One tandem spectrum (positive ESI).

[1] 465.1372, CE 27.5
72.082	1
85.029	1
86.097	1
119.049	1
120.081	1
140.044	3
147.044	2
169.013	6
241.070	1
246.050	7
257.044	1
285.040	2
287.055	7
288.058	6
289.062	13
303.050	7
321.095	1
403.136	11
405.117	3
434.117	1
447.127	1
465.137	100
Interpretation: Losses from the precursor: H2O to 447.127, C2H4O2 to 405.117. Fragments with one fitting formula: 120.081 C8H10N+, 86.097 C5H12N+. No formula scored well. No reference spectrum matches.

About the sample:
Study organism: Scutellaria barbata
MS platform: Q Exactive
Study: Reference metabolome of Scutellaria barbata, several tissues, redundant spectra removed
